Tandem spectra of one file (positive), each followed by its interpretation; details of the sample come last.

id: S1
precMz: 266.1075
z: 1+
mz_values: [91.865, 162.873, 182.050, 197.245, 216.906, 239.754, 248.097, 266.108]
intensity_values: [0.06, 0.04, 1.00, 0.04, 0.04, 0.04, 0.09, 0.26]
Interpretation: Tentatively CSc1nc(NCC=C(C)CO)c2[nH]cnc2n1 (C11H15N5OS, [M+H]+). Confidence 0.65. RT = 181 s.
Peaks: m/z 266.108 C11H16N5OS+ (precursor); m/z 248.097 C11H14N5S+; m/z 182.050 C6H8N5S+
Possible structures for C11H15N5OS [M+H]+ (probability): CSc1nc(NCC=C(C)CO)c2[nH]cnc2n1 65%; other 35%

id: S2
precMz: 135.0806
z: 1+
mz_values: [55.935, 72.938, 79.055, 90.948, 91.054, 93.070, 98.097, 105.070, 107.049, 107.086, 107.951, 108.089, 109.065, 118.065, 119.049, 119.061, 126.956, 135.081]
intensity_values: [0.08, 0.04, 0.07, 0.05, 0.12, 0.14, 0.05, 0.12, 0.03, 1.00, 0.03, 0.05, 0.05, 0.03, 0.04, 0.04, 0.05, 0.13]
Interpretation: Ion C9H11O+, likely [M+H]+ of C9H10O; structure open. Confidence 0.86. RT = 187 s.
Peaks: m/z 135.081 C9H11O+ (precursor); m/z 119.049 C8H7O+; m/z 109.065 C7H9O+; m/z 107.086 C8H11+; m/z 105.070 C8H9+; m/z 93.070 C7H9+; m/z 91.054 C7H7+; m/z 79.055 C6H7+
Possible structures for C9H10O [M+H]+ (probability): 3,4-Dimethylbenzaldehyde, Cc1ccc(C=O)cc1C 15%; 2,4-Dimethylbenzaldehyde, Cc1ccc(C=O)c(C)c1 7%; 3,5-Dimethylbenzaldehyde, Cc1cc(C)cc(C=O)c1 4%; other 74%

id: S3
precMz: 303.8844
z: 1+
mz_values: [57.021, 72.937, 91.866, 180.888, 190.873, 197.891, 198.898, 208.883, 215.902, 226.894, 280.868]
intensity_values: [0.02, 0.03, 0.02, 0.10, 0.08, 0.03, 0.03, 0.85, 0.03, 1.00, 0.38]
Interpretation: Reads as inorganic or metal-containing ion. Confidence 0.80. RT = 191 s

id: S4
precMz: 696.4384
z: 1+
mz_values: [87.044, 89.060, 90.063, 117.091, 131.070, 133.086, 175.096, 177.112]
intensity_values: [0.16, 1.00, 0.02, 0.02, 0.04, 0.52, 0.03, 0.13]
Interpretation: [M+NH4]+ of C30H62O16, probably HO-PEG15-OH, OCCOCCOCCOCCOCCOCCOCCOCCOCCOCCOCCOCCOCCOCCOCCO. Confidence 0.89. RT = 192 s.
Peaks: m/z 177.112 C8H17O4+ (*CCOCCOCCOCCO); m/z 133.086 C6H13O3+ (*CCOCCOCCO); m/z 131.070 C6H11O3+; m/z 89.060 C4H9O2+ (*CCOCCO); m/z 87.044 C4H7O2+
Possible structures for C30H62O16 [M+NH4]+ (probability): HO-PEG15-OH, OCCOCCOCCOCCOCCOCCOCCOCCOCCOCCOCCOCCOCCOCCOCCO 89%; other 11%

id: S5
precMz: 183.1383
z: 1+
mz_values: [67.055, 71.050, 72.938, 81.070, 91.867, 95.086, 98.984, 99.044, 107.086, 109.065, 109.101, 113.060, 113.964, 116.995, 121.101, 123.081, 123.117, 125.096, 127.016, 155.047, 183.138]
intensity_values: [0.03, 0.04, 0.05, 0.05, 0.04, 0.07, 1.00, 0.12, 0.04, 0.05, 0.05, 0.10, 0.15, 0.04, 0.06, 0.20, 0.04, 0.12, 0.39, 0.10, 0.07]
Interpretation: Ion C11H19O2+, likely [M+H]+ of C11H18O2; structure open. Much of the strong signal is not assigned to this ion. RT = 194 s

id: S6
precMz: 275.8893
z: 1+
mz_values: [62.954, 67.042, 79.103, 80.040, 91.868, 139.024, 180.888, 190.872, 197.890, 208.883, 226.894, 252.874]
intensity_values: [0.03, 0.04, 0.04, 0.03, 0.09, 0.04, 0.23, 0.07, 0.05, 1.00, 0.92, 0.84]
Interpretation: Reads as inorganic or metal-containing ion. Confidence 0.80. RT = 195 s

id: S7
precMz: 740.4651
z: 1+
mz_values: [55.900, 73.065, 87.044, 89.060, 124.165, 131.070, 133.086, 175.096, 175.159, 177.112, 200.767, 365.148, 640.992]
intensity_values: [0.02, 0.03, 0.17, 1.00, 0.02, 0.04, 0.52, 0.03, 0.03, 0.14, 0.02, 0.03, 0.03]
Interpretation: [M+NH4]+ of C32H66O17, probably HO-PEG16-OH, OCCOCCOCCOCCOCCOCCOCCOCCOCCOCCOCCOCCOCCOCCOCCOCCO. Confidence 0.83. RT = 197 s.
Peaks: m/z 177.112 C8H17O4+ (*CCOCCOCCOCCO); m/z 133.086 C6H13O3+ (*CCOCCOCCO); m/z 89.060 C4H9O2+ (*CCOCCO); m/z 87.044 C4H7O2+
Possible structures for C32H66O17 [M+NH4]+ (probability): HO-PEG16-OH, OCCOCCOCCOCCOCCOCCOCCOCCOCCOCCOCCOCCOCCOCCOCCOCCO 83%; other 17%

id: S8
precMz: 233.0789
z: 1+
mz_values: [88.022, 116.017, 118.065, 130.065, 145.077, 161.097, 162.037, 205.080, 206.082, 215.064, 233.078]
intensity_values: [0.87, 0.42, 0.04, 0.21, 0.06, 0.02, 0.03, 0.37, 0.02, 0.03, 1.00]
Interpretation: By mass alone: 130.065 C9H8N+. Often a marker: 130.065 (indole methylene); isomers are possible. RT = 206 s

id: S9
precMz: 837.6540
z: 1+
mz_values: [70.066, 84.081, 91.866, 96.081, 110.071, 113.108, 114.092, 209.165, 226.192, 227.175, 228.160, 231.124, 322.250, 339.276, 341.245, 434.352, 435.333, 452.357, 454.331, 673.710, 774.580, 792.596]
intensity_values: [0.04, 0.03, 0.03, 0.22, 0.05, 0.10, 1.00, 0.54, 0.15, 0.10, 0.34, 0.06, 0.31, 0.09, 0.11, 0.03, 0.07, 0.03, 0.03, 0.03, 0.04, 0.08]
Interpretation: By mass alone: 114.092 C6H12NO+, 113.108 C6H13N2+, 110.071 C5H8N3+, 96.081 C6H10N+. RT = 208 s

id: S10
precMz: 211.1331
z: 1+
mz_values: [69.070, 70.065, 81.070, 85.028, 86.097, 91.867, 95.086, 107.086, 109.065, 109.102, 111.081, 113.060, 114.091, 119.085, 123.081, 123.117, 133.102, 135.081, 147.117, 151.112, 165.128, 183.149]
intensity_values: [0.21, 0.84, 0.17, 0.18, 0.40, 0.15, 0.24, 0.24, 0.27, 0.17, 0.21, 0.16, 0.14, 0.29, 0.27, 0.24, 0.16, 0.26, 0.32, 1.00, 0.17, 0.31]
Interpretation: Neutral losses: CH2O2 to 165.128, C2H4O2 to 151.112, CH2O2 + H2O to 147.117. By mass alone: 165.128 C11H17O+, 151.112 C10H15O+, 147.117 C11H15+, 135.081 C9H11O+, 123.117 C9H15+, 123.081 C8H11O+, 119.085 C9H11+, 113.060 C6H9O2+, 111.081 C7H11O+, 109.102 C8H13+, 109.065 C7H9O+, 107.086 C8H11+, 95.086 C7H11+, 86.097 C5H12N+, 85.028 C4H5O2+, 81.070 C6H9+, 69.070 C5H9+. Often a marker: 86.097 (leucine or isoleucine immonium); isomers are possible. RT = 223 s

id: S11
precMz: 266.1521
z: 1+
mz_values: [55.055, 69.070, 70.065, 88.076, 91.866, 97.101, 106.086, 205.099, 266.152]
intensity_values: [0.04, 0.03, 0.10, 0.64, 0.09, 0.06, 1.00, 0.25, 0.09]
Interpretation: By mass alone: 106.086 C4H12NO2+, 97.101 C7H13+, 88.076 C4H10NO+, 70.065 C4H8N+. RT = 226 s

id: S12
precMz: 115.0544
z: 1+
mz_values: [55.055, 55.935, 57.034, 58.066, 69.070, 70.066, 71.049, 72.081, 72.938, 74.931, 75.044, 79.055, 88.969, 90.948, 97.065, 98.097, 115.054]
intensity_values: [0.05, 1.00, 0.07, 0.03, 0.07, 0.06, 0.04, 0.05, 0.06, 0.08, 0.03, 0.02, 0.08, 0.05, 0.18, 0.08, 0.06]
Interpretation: Unknown. RT = 228 s

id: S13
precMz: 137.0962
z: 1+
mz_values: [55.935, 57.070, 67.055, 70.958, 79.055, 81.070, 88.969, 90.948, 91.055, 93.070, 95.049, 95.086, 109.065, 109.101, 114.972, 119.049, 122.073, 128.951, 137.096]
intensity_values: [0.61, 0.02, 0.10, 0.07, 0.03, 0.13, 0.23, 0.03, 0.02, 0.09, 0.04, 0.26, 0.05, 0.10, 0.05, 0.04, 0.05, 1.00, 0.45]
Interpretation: Composition C9H13O+; not identified further. Much of the strong signal is not assigned to this ion. RT = 230 s

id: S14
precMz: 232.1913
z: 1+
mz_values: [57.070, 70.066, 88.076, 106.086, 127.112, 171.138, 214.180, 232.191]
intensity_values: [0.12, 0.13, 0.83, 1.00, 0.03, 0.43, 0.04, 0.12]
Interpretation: [M+H]+ of C12H25NO3, probably N,N-bis(2-hydroxyethyl)octanamide, CCCCCCCC(=O)N(CCO)CCO. Confidence 0.78. RT = 233 s.
Peaks: m/z 232.191 C12H26NO3+ (precursor); m/z 214.180 C12H24NO2+; m/z 171.138 C10H19O2+; m/z 106.086 C4H12NO2+ (*N(CCO)CCO); m/z 88.076 C4H10NO+; m/z 70.066 C4H8N+; m/z 57.070 C4H9+ (*CCCC)
Possible structures for C12H25NO3 [M+H]+ (probability): N,N-bis(2-hydroxyethyl)octanamide, CCCCCCCC(=O)N(CCO)CCO 78%; other 22%

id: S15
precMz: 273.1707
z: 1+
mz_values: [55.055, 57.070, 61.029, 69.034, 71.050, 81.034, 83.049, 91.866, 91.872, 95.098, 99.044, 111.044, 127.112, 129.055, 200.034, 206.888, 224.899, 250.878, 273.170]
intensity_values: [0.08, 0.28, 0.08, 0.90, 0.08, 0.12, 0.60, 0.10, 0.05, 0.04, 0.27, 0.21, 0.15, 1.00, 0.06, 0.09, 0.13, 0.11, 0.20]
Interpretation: Ion formula probably C14H25O5+. Confidence 0.73. RT = 235 s.
Peaks: m/z 273.170 C14H25O5+ (precursor); m/z 129.055 C6H9O3+; m/z 127.112 C8H15O+; m/z 111.044 C6H7O2+; m/z 99.044 C5H7O2+; m/z 83.049 C5H7O+; m/z 81.034 C5H5O+; m/z 71.050 C4H7O+; m/z 69.034 C4H5O+; m/z 61.029 C2H5O2+; m/z 57.070 C4H9+; m/z 55.055 C4H7+
Possible structures (probability): [(2S,3R,4R,5R)-2,3,4,5,6-pentahydroxyhexyl] octanoate, CCCCCCCC(=O)OCC(O)C(O)C(O)C(O)CO as [M+H-2H2O]+ 5%; CCCCC(CC)C(=O)OC1COC2C(O)COC12 as [M+H]+ 4%; CCCCCCCC(=O)OCC(O)C1OCC(O)C1O as [M+H-H2O]+ 3%; other 88%

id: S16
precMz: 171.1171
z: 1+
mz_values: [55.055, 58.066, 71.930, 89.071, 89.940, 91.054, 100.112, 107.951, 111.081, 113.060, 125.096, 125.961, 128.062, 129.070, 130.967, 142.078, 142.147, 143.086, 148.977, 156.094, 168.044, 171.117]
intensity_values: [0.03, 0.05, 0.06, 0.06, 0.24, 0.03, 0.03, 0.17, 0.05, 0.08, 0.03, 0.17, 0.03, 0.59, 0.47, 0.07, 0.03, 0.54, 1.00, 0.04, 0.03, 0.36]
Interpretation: Ion formula probably C13H15+. This spectrum alone may not be enough to confirm it. Much of the strong signal is not assigned to this ion. RT = 242 s

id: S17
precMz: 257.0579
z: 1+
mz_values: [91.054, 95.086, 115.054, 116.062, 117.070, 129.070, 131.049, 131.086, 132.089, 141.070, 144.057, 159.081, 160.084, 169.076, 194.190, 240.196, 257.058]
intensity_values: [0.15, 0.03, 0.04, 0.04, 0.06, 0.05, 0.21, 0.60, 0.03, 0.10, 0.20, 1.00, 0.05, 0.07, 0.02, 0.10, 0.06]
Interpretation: Ion formula probably C11H14O5P+. Confidence 0.61. RT = 246 s.
Peaks: m/z 257.058 C11H14O5P+ (precursor); m/z 159.081 C11H11O+; m/z 144.057 C10H8O+•; m/z 141.070 C11H9+; m/z 131.086 C10H11+; m/z 131.049 C9H7O+; m/z 129.070 C10H9+; m/z 117.070 C9H9+; m/z 91.054 C7H7+

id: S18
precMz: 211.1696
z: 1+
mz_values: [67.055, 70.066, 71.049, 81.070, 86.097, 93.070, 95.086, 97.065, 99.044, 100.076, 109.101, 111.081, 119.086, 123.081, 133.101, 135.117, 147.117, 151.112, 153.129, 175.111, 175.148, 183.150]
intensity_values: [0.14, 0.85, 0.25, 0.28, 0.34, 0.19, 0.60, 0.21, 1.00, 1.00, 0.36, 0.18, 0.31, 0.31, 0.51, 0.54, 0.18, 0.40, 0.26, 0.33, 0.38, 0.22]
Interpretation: Neutral losses: 2 H2O to 175.148. By mass alone: 151.112 C10H15O+, 135.117 C10H15+, 123.081 C8H11O+, 111.081 C7H11O+, 109.101 C8H13+, 99.044 C5H7O2+, 97.065 C6H9O+, 95.086 C7H11+, 93.070 C7H9+, 81.070 C6H9+, 71.049 C4H7O+, 67.055 C5H7+. RT = 248 s

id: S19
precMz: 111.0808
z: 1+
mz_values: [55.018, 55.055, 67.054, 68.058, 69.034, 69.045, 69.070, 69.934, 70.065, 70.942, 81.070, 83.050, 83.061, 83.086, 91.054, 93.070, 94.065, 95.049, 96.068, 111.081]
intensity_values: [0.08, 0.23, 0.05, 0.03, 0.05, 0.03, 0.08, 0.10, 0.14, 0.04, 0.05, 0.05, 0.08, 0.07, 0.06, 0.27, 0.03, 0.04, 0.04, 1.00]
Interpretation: Neutral losses: H2O to 93.070, CO to 83.086, C2H2O to 69.070, C4H8 to 55.018. By mass alone: 95.049 C6H7O+, 93.070 C7H9+, 83.086 C6H11+, 83.061 C4H7N2+, 83.050 C5H7O+, 81.070 C6H9+, 70.065 C4H8N+, 69.070 C5H9+, 69.045 C3H5N2+, 69.034 C4H5O+, 67.054 C5H7+, 55.055 C4H7+, 55.018 C3H3O+. Often a marker: 70.065 (proline immonium); isomers are possible. RT = 264 s

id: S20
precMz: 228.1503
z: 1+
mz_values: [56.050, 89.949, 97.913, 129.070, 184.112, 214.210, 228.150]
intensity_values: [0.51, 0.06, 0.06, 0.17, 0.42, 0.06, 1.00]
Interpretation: Formula candidates: C14H18N3+ (70% of fragment height). Top candidate: [M+H]+ of C14H17N3. Under C14H18N3+: fragment formulas: 184.112 C13H14N+, 129.070 C10H9+, 56.050 C3H6N+. RT = 265 s

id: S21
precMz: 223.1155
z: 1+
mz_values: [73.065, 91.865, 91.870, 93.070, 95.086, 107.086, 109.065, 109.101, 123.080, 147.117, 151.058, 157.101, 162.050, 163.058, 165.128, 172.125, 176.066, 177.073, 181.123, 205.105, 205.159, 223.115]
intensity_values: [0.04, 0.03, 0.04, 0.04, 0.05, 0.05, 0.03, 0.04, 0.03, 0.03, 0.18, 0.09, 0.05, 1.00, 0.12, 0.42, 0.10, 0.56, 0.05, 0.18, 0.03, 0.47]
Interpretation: Ion C13H19OS+, likely [M+H]+ of C13H18OS; structure open. Likely class: Thiophenols. Confidence 0.90. RT = 272 s.
Peaks: m/z 223.115 C13H19OS+ (precursor); m/z 205.105 C13H17S+; m/z 177.073 C11H13S+; m/z 172.125 C13H16+•; m/z 165.128 C11H17O+; m/z 163.058 C10H11S+; m/z 157.101 C12H13+; m/z 151.058 C9H11S+; m/z 107.086 C8H11+; m/z 95.086 C7H11+; m/z 93.070 C7H9+; m/z 73.065 C4H9O+

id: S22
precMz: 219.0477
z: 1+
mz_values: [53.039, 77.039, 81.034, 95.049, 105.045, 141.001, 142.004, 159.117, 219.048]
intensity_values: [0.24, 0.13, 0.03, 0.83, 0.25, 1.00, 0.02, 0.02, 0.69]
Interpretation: [M+H]+ of C12H10O2S, probably Diphenylsulfone, O=S(=O)(c1ccccc1)c1ccccc1. Confidence 0.90. RT = 283 s.
Peaks: m/z 219.048 C12H11O2S+ (precursor); m/z 141.001 C6H5O2S+ (*S(=O)(=O)c1ccccc1); m/z 95.049 C6H7O+; m/z 77.039 C6H5+ phenyl; m/z 53.039 C4H5+
Possible structures for C12H10O2S [M+H]+ (probability): Diphenylsulfone, O=S(=O)(c1ccccc1)c1ccccc1 90%; other 10%

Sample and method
Organism: Pseudomonas psychrophila
Mass spectrometer: Q Exactive
Preparation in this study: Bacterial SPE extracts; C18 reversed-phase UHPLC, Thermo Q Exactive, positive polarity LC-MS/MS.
Run details: dose: 3 mM; treatment: 3 mM iron added; method: C18 RP, positive, Q Exactive
Project: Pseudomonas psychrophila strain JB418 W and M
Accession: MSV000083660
